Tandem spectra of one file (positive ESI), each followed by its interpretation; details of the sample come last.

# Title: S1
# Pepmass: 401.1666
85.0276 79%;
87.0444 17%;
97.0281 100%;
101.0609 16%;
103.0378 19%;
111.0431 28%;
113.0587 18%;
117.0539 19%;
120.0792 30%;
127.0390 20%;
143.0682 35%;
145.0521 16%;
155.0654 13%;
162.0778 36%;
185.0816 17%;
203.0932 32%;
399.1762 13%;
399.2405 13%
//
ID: By mass alone: 127.0390 C6H7O3+, 117.0539 C5H9O3+, 97.0281 C5H5O2+. Retention 43 s.

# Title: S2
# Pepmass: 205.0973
84.0425 14%;
84.0817 15%;
115.0563 16%;
115.0795 8%;
117.0554 10%;
118.0641 30% "C8H8N+";
132.0801 28% "C9H10N+";
141.0579 9%;
143.0727 17% "C10H9N+•";
144.0845 28%;
146.0578 52%;
147.0669 16% "C9H9NO+•";
149.0244 8%;
151.0823 11%;
176.9890 10%;
188.0710 100% "C11H10NO2+";
193.1236 10%;
203.0901 9%
//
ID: Ion C11H13N2O2+, likely [M+H]+ of C11H12N2O2; structure open. Likely class: Indoles and derivatives. Estimated probability 0.90. Retention 53 s.
Ranked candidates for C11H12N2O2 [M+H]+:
- Tryptophan, NC(Cc1c[nH]c2ccccc12)C(=O)O 26%
- something else 74%

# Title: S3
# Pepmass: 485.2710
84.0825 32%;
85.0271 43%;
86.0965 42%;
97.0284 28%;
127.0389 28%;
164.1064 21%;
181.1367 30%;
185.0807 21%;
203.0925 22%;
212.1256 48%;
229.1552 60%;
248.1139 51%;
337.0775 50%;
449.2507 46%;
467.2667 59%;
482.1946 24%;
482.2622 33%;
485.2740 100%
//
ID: By mass alone: 164.1064 C10H14NO+, 127.0389 C6H7O3+, 97.0284 C5H5O2+, 86.0965 C5H12N+. Often a marker: 86.0965 (leucine or isoleucine immonium); isomers are possible. Retention 45 s.

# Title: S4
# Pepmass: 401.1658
81.0333 14% "C5H5O+";
83.0487 17% "C5H7O+";
85.0286 90% "C4H5O2+";
97.0280 100% "C5H5O2+";
99.0448 13% "C5H7O2+";
101.0603 26% "C5H9O2+";
103.0368 16%;
111.0433 22% "C6H7O2+";
127.0392 47% "C6H7O3+";
143.0709 59%;
145.0494 14% "C6H9O4+";
155.0737 15%;
162.0730 27%;
185.0808 31% "C9H13O4+";
203.0946 43%;
221.1039 17%;
239.1543 13%;
321.1171 17% "C13H21O9+"
//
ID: Ion C15H29O12+, likely [M+H]+ of C15H28O12; structure open. Estimated probability 0.78. Retention 44 s.
Ranked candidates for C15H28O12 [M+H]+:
- CC(O)COC1OC(CO)C(OC2OC(CO)C(O)C(O)C2O)C(O)C1O 14%
- CC(O)COC1C(O)C(CO)OC(OC2C(CO)OC(O)C(O)C2O)C1O 9%
- CC(O)COC1OC(CO)C(O)C(OC2OC(CO)C(O)C(O)C2O)C1O 8%
- OCCCOC1C(O)C(CO)OC(OC2C(CO)OC(O)C(O)C2O)C1O 5%
- something else 64%

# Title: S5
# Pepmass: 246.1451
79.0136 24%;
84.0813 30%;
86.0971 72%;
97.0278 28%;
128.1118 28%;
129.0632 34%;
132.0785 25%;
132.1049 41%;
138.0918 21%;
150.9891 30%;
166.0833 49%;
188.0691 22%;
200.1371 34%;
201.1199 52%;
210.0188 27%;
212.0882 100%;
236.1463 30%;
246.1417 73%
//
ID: Best ion formula, uncertain: C10H20N3O4+. This spectrum alone may not be enough to confirm it. Retention 52 s.

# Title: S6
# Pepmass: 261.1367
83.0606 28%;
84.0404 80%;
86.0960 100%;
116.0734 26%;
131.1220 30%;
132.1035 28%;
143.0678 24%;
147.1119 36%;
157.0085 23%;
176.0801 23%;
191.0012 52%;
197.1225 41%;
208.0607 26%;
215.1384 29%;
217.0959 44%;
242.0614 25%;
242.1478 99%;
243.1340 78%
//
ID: By mass alone: 86.0960 C5H12N+, 83.0606 C4H7N2+. Often a marker: 86.0960 (leucine or isoleucine immonium); isomers are possible. Retention 49 s.

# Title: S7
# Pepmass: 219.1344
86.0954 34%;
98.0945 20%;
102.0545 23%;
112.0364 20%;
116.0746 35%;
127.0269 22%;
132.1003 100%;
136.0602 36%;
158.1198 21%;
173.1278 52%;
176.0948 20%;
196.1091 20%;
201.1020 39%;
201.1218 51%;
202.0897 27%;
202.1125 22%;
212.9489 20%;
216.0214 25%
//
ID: Precursor loses CH2O2 to 173.1278. By mass alone: 173.1278 C8H17N2O2+, 102.0545 C4H8NO2+. Retention 52 s.

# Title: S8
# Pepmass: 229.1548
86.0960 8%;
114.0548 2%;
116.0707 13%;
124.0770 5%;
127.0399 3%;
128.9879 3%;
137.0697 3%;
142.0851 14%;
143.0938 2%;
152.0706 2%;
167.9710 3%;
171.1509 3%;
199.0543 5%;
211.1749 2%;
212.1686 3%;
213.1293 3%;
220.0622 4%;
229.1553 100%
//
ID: Ion C11H21N2O3+, likely [M+H]+ of C11H20N2O3; structure open. Retention 53 s.

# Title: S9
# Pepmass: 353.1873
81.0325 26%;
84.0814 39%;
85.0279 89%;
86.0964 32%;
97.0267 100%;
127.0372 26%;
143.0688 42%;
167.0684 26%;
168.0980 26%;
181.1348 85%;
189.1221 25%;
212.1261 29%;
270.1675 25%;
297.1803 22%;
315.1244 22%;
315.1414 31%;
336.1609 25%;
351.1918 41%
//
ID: Precursor loses NH3 to 336.1609. By mass alone: 86.0964 C5H12N+, 85.0279 C4H5O2+. Often a marker: 86.0964 (leucine or isoleucine immonium); isomers are possible. Retention 49 s.

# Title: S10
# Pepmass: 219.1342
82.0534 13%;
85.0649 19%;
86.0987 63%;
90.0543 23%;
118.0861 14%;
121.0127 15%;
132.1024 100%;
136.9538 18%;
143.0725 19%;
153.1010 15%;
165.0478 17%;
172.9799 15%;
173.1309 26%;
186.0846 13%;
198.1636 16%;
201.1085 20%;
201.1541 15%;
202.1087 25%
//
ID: By mass alone: 118.0861 C5H12NO2+, 90.0543 C3H8NO2+, 85.0649 C5H9O+. Retention 53 s.

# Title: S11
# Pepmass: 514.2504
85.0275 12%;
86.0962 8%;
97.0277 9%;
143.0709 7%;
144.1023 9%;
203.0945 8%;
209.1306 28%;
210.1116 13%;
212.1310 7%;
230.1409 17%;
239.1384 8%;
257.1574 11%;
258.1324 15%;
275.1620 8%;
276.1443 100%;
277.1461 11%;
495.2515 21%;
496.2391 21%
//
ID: Precursor loses H2O to 496.2391. By mass alone: 86.0962 C5H12N+. Retention 45 s.

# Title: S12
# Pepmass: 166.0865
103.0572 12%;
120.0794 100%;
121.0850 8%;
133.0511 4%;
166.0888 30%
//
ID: Best ion formula, uncertain: C9H12NO2+. A better scan would help confirm this. Retention 43 s.

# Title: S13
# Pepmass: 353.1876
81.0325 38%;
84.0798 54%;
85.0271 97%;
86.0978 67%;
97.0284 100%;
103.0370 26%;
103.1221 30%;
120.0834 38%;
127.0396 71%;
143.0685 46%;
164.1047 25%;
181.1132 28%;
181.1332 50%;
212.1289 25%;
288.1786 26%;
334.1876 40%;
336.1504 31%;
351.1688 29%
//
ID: By mass alone: 97.0284 C5H5O2+. Retention 47 s.

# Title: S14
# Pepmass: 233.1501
75.0633 7%;
86.0956 40% "C5H12N+";
89.1063 5% "C4H13N2+";
100.0757 8% "C5H10NO+";
127.0425 5%;
132.1026 57%;
135.0692 5%;
152.0605 6%;
170.0902 5%;
176.0312 5%;
187.0247 5%;
187.1439 47% "C9H19N2O2+";
189.0996 5%;
194.9288 5%;
207.0667 5%;
215.1388 19% "C10H19N2O3+";
215.1742 6%;
233.1489 100% "C10H21N2O4+ (precursor)"
//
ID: Best ion formula, uncertain: C10H21N2O4+. Likely class: Carboxylic acids and derivatives. Estimated probability 0.64. Retention 54 s.

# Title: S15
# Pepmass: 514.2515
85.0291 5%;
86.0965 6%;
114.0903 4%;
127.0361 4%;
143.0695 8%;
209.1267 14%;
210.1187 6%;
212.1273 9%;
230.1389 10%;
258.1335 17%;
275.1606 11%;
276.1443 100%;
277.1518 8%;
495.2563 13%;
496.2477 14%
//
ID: By mass alone: 143.0695 C7H11O3+, 86.0965 C5H12N+. Retention 46 s.

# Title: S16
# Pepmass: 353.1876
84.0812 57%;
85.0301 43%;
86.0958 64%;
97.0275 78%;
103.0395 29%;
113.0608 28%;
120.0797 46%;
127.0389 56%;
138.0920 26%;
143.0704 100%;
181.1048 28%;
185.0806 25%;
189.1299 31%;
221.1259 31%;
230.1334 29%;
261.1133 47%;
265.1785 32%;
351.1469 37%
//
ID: By mass alone: 143.0704 C7H11O3+, 127.0389 C6H7O3+, 86.0958 C5H12N+. Often a marker: 86.0958 (leucine or isoleucine immonium); isomers are possible. Retention 48 s.

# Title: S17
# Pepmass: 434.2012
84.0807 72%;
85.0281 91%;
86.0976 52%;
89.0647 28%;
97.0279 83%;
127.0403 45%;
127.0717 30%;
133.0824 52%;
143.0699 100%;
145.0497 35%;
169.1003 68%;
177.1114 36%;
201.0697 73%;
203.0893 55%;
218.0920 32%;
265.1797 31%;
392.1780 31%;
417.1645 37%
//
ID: By mass alone: 169.1003 C13H13+, 143.0699 C7H11O3+, 97.0279 C5H5O2+, 85.0281 C4H5O2+, 84.0807 C5H10N+. Often a marker: 84.0807 (lysine or pipecolate immonium); isomers are possible. Retention 49 s.

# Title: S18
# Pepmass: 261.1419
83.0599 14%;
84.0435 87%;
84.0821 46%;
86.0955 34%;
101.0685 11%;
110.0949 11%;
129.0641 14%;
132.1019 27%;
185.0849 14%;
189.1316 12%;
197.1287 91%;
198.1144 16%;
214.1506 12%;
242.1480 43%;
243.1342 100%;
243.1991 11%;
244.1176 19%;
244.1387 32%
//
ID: By mass alone: 132.1019 C6H14NO2+, 83.0599 C4H7N2+. Retention 54 s.

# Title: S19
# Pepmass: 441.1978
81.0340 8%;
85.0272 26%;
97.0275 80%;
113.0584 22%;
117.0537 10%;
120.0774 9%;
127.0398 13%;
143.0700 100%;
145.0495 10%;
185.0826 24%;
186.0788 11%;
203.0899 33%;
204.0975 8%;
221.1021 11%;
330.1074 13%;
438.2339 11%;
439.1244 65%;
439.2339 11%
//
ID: By mass alone: 145.0495 C6H9O4+, 143.0700 C7H11O3+. Retention 46 s.

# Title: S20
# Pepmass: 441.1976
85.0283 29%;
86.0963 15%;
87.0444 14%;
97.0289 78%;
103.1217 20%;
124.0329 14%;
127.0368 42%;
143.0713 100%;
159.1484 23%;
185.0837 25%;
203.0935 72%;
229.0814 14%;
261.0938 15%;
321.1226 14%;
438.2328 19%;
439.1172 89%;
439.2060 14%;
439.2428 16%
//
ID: By mass alone: 159.1484 C8H19N2O+, 86.0963 C5H12N+, 85.0283 C4H5O2+. Retention 46 s.

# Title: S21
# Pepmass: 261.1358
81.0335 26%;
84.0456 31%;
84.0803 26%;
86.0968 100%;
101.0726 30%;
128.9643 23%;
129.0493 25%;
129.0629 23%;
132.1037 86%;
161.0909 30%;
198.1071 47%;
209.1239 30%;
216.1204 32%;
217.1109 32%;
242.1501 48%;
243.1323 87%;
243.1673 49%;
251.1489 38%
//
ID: By mass alone: 84.0803 C5H10N+, 81.0335 C5H5O+. Often a marker: 84.0803 (lysine or pipecolate immonium); isomers are possible. Retention 48 s.

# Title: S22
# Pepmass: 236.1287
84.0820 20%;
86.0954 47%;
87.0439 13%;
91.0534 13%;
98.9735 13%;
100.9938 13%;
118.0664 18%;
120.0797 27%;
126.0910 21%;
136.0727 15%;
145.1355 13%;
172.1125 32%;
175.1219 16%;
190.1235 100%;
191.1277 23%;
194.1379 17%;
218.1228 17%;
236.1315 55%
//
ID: Precursor loses CH2O2 to 190.1235, CH2O2 + H2O to 172.1125. By mass alone: 126.0910 C7H12NO+, 87.0439 C4H7O2+. Retention 52 s.

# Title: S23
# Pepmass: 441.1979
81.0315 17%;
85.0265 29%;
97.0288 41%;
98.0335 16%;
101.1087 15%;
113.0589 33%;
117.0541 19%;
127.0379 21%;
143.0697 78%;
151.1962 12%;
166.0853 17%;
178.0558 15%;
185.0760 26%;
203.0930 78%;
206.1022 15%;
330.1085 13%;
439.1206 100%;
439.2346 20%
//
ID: By mass alone: 143.0697 C7H11O3+, 117.0541 C5H9O3+. Retention 45 s.

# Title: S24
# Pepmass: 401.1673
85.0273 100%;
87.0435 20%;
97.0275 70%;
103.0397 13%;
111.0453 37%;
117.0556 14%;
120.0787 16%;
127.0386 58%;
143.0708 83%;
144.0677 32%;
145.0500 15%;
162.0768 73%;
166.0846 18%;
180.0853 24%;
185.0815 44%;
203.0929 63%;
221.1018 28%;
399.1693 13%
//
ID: By mass alone: 162.0768 C7H8N5+, 127.0386 C6H7O3+, 87.0435 C4H7O2+. Retention 45 s.

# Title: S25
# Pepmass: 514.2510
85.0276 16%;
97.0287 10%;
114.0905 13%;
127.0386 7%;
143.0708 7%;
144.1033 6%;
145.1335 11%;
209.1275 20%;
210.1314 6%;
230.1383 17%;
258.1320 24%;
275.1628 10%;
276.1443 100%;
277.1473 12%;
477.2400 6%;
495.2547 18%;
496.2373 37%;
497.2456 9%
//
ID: By mass alone: 145.1335 C7H17N2O+, 127.0386 C6H7O3+. Retention 43 s.

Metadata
Species: Homo sapiens
Instrument: maXis
Method: RP C18 LC-MS/MS positive, maXis qTOF
Material: feces (swab extract)
Extract: 90% ethanol
Title: AMG 500 antibiotics 09222016
